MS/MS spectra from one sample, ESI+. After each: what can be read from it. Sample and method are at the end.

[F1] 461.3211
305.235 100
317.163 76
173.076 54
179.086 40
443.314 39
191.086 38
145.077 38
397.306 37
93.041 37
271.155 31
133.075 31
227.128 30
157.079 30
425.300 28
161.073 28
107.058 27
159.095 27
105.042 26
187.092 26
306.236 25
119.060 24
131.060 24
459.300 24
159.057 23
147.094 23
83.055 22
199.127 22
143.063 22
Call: Precursor loses 2 H2O to 425.300, CH2O2 + H2O to 397.306. Low-mass fragments fit 133.075 C8H9N2+, 131.060 C8H7N2+, 119.060 C7H7N2+. It comes off at 5.4 min.

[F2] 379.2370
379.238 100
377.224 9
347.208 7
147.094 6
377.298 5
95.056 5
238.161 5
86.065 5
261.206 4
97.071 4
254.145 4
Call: Best ion formula, uncertain: C22H32N2NaO2+. Another ion of the same compound would help confirm this. It comes off at 5.5 min.

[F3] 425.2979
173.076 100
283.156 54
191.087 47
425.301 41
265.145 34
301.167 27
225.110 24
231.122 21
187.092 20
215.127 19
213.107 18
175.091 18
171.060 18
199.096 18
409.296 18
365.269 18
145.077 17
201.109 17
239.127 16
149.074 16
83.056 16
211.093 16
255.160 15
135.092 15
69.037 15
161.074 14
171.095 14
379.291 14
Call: Precursor loses CH2O2 to 379.291. Low-mass fragments fit 135.092 C8H11N2+. It comes off at 5.5 min.

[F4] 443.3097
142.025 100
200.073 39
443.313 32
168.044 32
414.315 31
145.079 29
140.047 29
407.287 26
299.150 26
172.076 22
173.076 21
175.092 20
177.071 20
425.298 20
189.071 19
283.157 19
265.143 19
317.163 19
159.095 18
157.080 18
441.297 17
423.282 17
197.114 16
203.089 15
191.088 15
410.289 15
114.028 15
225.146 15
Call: Precursor loses H2O to 425.298, 2 H2O to 407.287. It comes off at 5.6 min.

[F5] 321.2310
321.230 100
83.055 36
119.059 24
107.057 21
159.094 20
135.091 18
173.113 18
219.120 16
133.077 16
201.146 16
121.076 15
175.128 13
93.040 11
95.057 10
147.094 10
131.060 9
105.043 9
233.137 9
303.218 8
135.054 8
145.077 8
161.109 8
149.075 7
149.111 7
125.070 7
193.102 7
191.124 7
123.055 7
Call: Low-mass fragments fit 135.091 C8H11N2+, 131.060 C8H7N2+, 121.076 C7H9N2+. It comes off at 5.6 min.

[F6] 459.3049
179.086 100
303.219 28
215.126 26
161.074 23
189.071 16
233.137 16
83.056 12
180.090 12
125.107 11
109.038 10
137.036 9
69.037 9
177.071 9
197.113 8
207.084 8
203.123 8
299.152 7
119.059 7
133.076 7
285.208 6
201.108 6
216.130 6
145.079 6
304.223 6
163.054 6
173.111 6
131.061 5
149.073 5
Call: Low-mass fragments fit 133.076 C8H9N2+, 125.107 C7H13N2+, 119.059 C7H7N2+. It comes off at 5.7 min.

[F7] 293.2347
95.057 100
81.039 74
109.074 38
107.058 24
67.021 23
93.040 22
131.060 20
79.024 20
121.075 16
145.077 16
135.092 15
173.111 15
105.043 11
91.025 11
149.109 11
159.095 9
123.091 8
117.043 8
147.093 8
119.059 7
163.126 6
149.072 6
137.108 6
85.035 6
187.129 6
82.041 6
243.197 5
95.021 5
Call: Low-mass fragments fit 137.108 C8H13N2+, 123.091 C7H11N2+. It comes off at 5.7 min.

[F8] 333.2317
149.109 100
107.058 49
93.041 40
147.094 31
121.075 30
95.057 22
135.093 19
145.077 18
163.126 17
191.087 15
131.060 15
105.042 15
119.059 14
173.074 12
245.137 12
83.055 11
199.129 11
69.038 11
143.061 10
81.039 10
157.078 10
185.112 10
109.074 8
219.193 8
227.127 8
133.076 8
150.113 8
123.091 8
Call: Low-mass fragments fit 133.076 C8H9N2+, 131.060 C8H7N2+, 123.091 C7H11N2+, 121.075 C7H9N2+. It comes off at 5.7 min.

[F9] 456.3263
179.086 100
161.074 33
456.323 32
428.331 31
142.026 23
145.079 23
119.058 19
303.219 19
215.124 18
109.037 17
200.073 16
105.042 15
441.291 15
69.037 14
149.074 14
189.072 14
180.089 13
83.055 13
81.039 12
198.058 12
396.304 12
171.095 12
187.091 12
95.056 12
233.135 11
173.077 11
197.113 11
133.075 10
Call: Precursor loses CO to 428.331, C2H4O2 to 396.304. Low-mass fragments fit 133.075 C8H9N2+. It comes off at 5.7 min.

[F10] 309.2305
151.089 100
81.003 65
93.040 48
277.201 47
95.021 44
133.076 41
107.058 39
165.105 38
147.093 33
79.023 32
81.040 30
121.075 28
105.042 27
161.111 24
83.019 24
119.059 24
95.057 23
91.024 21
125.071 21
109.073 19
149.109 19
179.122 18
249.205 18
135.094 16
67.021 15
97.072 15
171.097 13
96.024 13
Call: Low-mass fragments fit 133.076 C8H9N2+, 125.071 C6H9N2O+. It comes off at 5.8 min.

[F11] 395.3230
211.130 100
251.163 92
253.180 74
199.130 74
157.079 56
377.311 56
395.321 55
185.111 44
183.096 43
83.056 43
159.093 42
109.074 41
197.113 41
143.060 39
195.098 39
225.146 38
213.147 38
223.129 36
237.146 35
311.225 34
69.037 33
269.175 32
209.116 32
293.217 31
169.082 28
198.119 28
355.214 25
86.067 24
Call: Precursor loses H2O to 377.311. Low-mass fragments fit 143.060 C9H7N2+. It comes off at 5.9 min.

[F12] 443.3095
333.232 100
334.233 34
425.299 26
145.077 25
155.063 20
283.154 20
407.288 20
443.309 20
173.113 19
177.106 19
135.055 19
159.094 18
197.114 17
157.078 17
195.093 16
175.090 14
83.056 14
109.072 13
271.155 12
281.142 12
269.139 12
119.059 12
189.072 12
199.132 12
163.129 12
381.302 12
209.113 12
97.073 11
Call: Precursor loses H2O to 425.299, 2 H2O to 407.288. It comes off at 6.0 min.

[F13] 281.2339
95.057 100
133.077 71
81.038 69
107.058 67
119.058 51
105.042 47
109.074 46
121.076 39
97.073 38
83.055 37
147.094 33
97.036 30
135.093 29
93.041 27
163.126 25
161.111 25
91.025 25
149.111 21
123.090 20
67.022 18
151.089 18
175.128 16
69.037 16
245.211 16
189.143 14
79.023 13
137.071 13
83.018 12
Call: Precursor loses 2 H2O to 245.211. Low-mass fragments fit 121.076 C7H9N2+. It comes off at 6.0 min.

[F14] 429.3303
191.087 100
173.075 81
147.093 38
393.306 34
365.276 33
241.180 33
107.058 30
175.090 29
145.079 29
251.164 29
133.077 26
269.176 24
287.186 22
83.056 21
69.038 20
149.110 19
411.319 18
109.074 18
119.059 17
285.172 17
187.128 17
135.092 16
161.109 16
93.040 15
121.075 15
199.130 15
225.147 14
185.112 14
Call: Precursor loses H2O to 411.319. Low-mass fragments fit 135.092 C8H11N2+. It comes off at 6.1 min.

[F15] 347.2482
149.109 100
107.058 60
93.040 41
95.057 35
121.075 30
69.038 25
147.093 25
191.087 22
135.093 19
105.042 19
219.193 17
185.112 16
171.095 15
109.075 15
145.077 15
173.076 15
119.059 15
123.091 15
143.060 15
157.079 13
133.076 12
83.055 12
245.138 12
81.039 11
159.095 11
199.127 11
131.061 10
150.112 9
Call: Low-mass fragments fit 143.060 C9H7N2+, 133.076 C8H9N2+, 123.091 C7H11N2+. It comes off at 6.3 min.

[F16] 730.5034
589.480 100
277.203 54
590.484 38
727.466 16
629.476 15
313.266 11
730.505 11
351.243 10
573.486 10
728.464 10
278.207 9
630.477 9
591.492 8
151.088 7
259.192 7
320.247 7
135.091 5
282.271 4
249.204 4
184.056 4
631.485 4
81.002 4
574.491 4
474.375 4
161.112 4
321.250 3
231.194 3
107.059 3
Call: Probably PE 34:3;O, C39H72NO9P, as [M+H]+. A better scan would help confirm this. Estimated probability 0.75. It comes off at 6.8 min.
Annotated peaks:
277.203 = C17H27NO2+•
573.486 = C37H65O4+
589.480 = C37H65O5+
591.492 = C37H68O3P+
730.505 = C39H73NO9P+ (precursor)

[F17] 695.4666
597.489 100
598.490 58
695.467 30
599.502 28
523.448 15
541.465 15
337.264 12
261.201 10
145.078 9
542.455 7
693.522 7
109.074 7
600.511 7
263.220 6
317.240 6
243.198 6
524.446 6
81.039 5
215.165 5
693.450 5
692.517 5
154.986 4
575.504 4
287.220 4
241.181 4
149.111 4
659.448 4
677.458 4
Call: Best ion formula, uncertain: C39H68O8P+. Estimated probability 0.60. It comes off at 7.0 min.
Annotated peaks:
215.165 = C12H23O3+
575.504 = C37H67O4+
597.489 = C39H65O4+
599.502 = C39H67O4+
695.467 = C39H68O8P+ (precursor)

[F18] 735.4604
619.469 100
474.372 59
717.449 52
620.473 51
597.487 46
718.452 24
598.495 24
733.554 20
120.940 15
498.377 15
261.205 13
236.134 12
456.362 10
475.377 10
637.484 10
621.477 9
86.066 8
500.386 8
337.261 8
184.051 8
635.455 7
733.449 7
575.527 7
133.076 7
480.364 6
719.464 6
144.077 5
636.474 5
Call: Best ion formula, uncertain: C39H69NaO9P+. A better scan would help confirm this. Estimated probability 0.73. It comes off at 7.0 min.
Annotated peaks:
261.205 = C14H29O4+
456.362 = C30H48O3+•
474.372 = C30H50O4+•
597.487 = C37H66NaO4+
598.495 = C37H67NaO4+•
717.449 = C39H67NaO8P+

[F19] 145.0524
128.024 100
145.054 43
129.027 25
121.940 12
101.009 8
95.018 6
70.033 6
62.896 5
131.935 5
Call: Best ion formula, uncertain: C6H10ClN2+. A better scan would help confirm this. It comes off at 7.0 min.

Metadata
Source: Gomphus clavatus
Instrument: impact HD
Sample metadata: material: mushroom fruiting body tissue; setting: wild collected, mushroom festival, rural; extract: methanol
Dataset: Mount Pisgah Mushrooms 2019 Samples
Keywords: Mushrooms, Mount Pisgah
